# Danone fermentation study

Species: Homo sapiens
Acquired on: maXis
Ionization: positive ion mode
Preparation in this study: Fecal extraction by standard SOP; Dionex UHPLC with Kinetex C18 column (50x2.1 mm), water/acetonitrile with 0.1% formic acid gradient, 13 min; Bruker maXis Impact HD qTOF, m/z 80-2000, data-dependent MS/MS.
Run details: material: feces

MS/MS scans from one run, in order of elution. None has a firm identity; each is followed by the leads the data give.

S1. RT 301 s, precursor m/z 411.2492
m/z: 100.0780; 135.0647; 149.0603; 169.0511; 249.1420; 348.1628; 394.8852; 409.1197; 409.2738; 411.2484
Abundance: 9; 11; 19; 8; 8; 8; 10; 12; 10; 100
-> Best ion formula, uncertain: C24H36NaO4+. This scan alone may not settle the call.

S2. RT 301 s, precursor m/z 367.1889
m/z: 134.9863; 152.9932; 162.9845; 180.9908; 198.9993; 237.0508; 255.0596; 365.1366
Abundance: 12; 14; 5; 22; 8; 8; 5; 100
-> Best ion formula, uncertain: C16H32O7P+. This scan alone may not settle the call. Some main peaks are unassigned, so the spectrum may be mixed.

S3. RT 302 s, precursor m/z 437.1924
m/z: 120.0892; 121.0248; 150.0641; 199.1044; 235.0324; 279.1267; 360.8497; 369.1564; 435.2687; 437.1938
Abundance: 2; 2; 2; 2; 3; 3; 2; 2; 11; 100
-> Best ion formula, uncertain: C24H30NaO6+. This scan alone may not settle the call.

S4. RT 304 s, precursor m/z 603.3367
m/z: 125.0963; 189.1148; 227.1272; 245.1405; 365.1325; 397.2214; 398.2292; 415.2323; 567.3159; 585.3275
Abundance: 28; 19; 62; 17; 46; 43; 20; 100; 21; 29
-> Best ion formula, uncertain: C30H51O12+.
Fragment ions: 585.3275: C30H49O11+ (loss of H2O) | 567.3159: C30H47O10+ (loss of 2 H2O) | 415.2323: C21H35O8+ | 398.2292: C21H34O7+• | 397.2214: C21H33O7+ | 227.1272: C12H19O4+ | 125.0963: C8H13O+

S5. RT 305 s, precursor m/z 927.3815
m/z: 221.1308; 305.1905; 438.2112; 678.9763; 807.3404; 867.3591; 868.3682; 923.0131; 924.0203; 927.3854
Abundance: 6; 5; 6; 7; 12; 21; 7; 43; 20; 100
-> Mass differences fit C2H4O2 to 867.3591.

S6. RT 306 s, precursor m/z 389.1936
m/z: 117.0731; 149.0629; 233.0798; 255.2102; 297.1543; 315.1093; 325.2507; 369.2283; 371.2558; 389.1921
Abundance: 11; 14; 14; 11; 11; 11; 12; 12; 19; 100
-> Best ion formula, uncertain: C20H30NaO6+.

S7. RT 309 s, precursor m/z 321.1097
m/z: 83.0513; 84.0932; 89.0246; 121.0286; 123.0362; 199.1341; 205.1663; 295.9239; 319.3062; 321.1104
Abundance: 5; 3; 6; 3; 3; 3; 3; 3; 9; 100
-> Best ion formula, uncertain: C18H18NaO4+. This scan alone may not settle the call.

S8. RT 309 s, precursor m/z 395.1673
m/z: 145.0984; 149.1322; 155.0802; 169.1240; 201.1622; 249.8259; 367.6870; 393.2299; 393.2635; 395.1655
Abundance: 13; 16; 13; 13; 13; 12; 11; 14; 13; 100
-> Best ion formula, uncertain: C18H28NaO8+. This scan alone may not settle the call.

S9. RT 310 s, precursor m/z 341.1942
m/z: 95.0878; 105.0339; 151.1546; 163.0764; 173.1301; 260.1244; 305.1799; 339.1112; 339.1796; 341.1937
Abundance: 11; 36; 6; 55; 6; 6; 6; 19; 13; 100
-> Best ion formula, uncertain: C18H29O6+. This scan alone may not settle the call.

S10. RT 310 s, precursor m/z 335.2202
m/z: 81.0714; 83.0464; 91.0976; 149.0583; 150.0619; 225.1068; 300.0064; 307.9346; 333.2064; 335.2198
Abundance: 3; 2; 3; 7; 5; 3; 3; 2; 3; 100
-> Composition C18H32NaO4+; not identified further. This scan alone may not settle the call.

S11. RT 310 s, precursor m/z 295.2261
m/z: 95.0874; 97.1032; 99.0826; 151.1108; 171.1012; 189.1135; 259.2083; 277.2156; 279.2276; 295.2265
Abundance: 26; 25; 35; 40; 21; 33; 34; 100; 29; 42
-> Composition C18H31O3+; not identified further. Some main peaks are unassigned, so the spectrum may be mixed.

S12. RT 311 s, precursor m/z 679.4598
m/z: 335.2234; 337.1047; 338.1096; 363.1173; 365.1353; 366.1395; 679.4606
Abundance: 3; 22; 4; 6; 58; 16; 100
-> Best ion formula, uncertain: C33H68NaO12+. Another ion of the same compound would help confirm this.

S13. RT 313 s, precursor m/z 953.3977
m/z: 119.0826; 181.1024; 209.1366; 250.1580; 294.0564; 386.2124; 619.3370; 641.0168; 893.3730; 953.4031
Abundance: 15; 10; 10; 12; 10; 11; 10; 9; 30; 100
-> Best ion formula, uncertain: C44H66NaO21+. This scan alone may not settle the call.
Fragment ions: 953.4031: precursor | 893.3730: C42H62NaO19+ (loss of C2H4O2)

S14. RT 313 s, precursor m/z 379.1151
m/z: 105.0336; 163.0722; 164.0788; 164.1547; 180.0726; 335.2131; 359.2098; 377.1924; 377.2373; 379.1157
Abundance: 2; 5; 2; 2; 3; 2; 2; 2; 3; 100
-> Best ion formula, uncertain: C20H20NaO6+.

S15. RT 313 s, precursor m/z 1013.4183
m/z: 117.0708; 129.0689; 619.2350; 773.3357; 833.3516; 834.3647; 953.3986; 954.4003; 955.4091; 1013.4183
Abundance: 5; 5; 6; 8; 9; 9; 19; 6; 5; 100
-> Best ion formula, uncertain: C46H70NaO23+. This scan alone may not settle the call.
Fragment ions: 1013.4183: precursor | 833.3516: C40H58NaO17+ | 129.0689: C10H9+

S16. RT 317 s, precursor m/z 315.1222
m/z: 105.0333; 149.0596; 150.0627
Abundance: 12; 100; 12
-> [M+H]+ of C18H18O5; best candidate, uncertain: Diethylene glycol dibenzoate, O=C(OCCOCCOC(=O)c1ccccc1)c1ccccc1.
Candidates for C18H18O5 [M+H]+, with the chance of each: Diethylene glycol dibenzoate, O=C(OCCOCCOC(=O)c1ccccc1)c1ccccc1 0.62 | other 0.38
Fragment ions: 149.0596: C9H9O2+ | 105.0333: C7H5O+

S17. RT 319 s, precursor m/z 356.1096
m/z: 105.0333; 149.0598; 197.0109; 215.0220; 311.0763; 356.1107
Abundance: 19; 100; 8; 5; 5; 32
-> Ranked ion formulas (unconfirmed): C14H18N3O8+ (61% of fragment height).

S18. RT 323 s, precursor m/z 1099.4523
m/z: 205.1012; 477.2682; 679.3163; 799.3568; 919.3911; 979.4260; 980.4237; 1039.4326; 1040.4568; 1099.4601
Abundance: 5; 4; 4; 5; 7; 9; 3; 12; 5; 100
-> Mass differences fit C2H4O2 to 1039.4326, C6H12O6 to 919.3911.

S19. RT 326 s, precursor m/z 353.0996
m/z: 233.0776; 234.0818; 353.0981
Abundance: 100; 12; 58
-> Likely formula C18H18O6 ([M+Na]+, ion C18H18NaO6+).
Candidates for C18H18O6 [M+Na]+, with the chance of each: O=C(OCCOCCOC(=O)c1ccccc1O)c1ccccc1 (in silico) 0.22 | other 0.78
Fragment ions: 353.0981: precursor | 233.0776: C11H14NaO4+

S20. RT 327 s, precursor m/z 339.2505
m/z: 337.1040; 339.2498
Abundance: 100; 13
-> Best ion formula, uncertain: C18H36NaO4+. Some main peaks are unassigned, so the spectrum may be mixed.

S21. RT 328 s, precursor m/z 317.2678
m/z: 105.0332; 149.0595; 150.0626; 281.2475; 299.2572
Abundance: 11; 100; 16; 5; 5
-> Likely formula C18H36O4 ([M+H]+, ion C18H37O4+).

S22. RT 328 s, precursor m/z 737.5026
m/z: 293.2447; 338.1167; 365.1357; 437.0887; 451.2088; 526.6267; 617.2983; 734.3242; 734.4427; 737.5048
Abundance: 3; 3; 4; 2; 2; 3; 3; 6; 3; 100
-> Composition C36H74NaO13+; not identified further. Another ion of the same compound would help confirm this.

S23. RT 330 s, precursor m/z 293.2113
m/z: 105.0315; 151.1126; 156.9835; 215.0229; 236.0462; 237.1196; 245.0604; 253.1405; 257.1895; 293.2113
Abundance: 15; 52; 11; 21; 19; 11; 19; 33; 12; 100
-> Composition C18H29O3+; not identified further. This scan alone may not settle the call.

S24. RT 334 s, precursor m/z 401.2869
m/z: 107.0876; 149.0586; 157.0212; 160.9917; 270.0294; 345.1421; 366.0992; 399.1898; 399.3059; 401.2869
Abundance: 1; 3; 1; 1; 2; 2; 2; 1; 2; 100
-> Best ion formula, uncertain: C20H42NaO6+. Another ion of the same compound would help confirm this.

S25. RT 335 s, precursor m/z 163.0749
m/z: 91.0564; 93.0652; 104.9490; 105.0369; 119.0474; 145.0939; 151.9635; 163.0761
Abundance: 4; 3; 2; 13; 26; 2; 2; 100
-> Best ion formula, uncertain: C10H11O2+. This scan alone may not settle the call.

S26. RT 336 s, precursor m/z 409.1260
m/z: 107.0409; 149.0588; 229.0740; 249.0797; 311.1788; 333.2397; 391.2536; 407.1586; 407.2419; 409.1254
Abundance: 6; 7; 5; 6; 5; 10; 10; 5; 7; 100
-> Best ion formula, uncertain: C21H22NaO7+. This scan alone may not settle the call.

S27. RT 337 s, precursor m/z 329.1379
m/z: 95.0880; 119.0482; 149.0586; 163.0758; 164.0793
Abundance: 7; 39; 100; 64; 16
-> Likely formula C19H20O5 ([M+H]+, ion C19H21O5+). This scan alone may not settle the call.
Fragment ions: 163.0758: C10H11O2+ | 149.0586: C9H9O2+ | 119.0482: C8H7O+

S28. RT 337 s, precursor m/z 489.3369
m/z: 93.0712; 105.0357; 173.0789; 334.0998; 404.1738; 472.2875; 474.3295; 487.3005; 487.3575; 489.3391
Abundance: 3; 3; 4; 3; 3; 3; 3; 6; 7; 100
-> No confident match or formula.

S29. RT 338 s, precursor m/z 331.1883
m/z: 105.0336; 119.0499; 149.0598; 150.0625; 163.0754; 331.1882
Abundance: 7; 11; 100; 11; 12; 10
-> Best ion formula, uncertain: C20H27O4+. This scan alone may not settle the call.
Fragment ions: 331.1882: precursor | 163.0754: C10H11O2+ | 149.0598: C9H9O2+ | 105.0336: C7H5O+

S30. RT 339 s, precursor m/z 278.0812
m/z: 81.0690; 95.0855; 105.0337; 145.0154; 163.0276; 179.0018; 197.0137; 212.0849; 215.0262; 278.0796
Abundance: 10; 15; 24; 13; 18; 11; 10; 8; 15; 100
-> Best ion formula, uncertain: C17H12NO3+.

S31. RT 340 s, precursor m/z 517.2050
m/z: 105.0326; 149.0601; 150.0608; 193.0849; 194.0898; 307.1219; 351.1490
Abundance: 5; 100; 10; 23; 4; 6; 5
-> Best ion formula, uncertain: C27H33O10+. This scan alone may not settle the call.
Fragment ions: 193.0849: C11H13O3+ | 149.0601: C9H9O2+ | 105.0326: C7H5O+

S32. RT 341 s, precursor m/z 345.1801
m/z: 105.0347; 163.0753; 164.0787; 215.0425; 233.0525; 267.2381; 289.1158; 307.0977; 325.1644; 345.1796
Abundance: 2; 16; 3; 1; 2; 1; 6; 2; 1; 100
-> Likely formula C19H24N2O4 ([M+H]+, ion C19H25N2O4+). This scan alone may not settle the call.
Fragment ions: 345.1796: precursor | 163.0753: C10H11O2+

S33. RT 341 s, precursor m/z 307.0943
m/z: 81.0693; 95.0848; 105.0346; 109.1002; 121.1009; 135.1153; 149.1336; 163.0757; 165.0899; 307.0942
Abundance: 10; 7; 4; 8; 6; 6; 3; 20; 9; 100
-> Best ion formula, uncertain: C17H16NaO4+. This scan alone may not settle the call.
Candidates for C17H16O4 [M+Na]+, with the chance of each: Flavokawain b, COc1cc(O)c(C(=O)C=Cc2ccccc2)c(OC)c1 0.08 | Alpinetin Methyl Ether, COc1cc(OC)c2c(c1)OC(c1ccccc1)CC2=O 0.05 | COc1cc(O)c2c(c1C)OC(c1ccccc1)CC2=O 0.05 | Comptonin, COc1c(C)c(O)cc2c1C(=O)CC(c1ccccc1)O2 0.03 | other 0.79
Fragment ions: 307.0942: precursor | 165.0899: C10H13O2+ | 163.0757: C10H11O2+ | 121.1009: C9H13+ | 95.0848: C7H11+ | 81.0693: C6H9+

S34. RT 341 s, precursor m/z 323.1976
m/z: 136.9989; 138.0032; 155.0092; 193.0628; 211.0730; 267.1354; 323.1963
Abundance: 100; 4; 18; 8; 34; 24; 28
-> Likely butyl 3-dibutoxyphosphorylpropanoate, CCCCOC(=O)CCP(=O)(OCCCC)OCCCC (C15H31O5P, [M+H]+). Class: Organic phosphonic acids and derivatives.
Candidates for C15H31O5P [M+H]+, with the chance of each: butyl 3-dibutoxyphosphorylpropanoate, CCCCOC(=O)CCP(=O)(OCCCC)OCCCC 0.71 | other 0.29
Fragment ions: 323.1963: precursor | 267.1354: C11H24O5P+ (loss of C4H8) | 211.0730: C7H16O5P+ | 193.0628: C7H14O4P+ | 155.0092: C3H8O5P+ | 136.9989: C3H6O4P+
